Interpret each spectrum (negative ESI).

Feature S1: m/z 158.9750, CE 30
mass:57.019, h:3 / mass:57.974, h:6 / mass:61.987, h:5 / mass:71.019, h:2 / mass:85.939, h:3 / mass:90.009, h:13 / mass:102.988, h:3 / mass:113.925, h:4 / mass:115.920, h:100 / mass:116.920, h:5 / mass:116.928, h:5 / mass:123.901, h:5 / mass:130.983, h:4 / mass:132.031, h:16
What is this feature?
Likely inorganic or metal-containing ion. Estimated probability 0.80. The spectrum may be mixed. Retention time: 575 s.

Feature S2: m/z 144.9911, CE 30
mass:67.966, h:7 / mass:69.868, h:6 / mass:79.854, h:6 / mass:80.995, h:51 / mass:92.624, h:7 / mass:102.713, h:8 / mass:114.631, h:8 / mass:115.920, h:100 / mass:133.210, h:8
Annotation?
Best ion formula, uncertain: C3HF4O2-. A better scan would help confirm this. Some main peaks are unassigned, so the spectrum may be mixed. Retention time: 577 s.

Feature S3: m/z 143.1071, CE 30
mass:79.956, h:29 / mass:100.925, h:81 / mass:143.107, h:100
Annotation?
Likely inorganic or metal-containing ion. A better scan would help confirm this. Estimated probability 0.78. Retention time: 580 s.

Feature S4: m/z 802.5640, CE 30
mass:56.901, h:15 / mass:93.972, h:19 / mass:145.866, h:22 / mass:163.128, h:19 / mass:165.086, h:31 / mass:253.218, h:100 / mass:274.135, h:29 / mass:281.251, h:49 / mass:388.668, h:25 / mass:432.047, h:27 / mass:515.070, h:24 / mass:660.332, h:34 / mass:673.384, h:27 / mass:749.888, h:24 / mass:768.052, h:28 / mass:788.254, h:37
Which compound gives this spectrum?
Best ion formula, uncertain: C43H81NO10P-. A better scan would help confirm this. Some main peaks are unassigned, so the spectrum may be mixed. Retention time: 580 s.

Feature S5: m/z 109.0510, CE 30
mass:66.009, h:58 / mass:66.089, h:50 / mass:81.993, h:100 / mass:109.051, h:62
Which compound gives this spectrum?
Best ion formula, uncertain: C3H9O4-. A better scan would help confirm this. Some main peaks are unassigned, so the spectrum may be mixed. Retention time: 582 s.

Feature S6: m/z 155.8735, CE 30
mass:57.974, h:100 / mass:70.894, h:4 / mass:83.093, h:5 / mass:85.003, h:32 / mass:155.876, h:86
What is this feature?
Likely inorganic or metal-containing ion. Estimated probability 0.65. Retention time: 583 s.

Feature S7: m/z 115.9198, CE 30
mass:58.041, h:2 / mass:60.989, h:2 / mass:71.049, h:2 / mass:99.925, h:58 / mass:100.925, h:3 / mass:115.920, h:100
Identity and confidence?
Likely inorganic or metal-containing ion. Estimated probability 0.80. Retention time: 587 s.

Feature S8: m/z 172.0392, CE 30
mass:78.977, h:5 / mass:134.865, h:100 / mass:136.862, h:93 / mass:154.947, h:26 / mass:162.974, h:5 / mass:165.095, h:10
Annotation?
Likely inorganic or metal-containing ion. Estimated probability 0.80. The spectrum may be mixed. Retention time: 587 s.

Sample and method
Acquired on: Thermo Q Exactive Orbitrap
Preparation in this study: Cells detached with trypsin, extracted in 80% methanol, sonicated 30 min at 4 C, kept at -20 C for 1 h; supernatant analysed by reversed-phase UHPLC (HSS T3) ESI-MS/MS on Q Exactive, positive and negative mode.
Run type: pooled QC
Method: negative mode, reversed phase
This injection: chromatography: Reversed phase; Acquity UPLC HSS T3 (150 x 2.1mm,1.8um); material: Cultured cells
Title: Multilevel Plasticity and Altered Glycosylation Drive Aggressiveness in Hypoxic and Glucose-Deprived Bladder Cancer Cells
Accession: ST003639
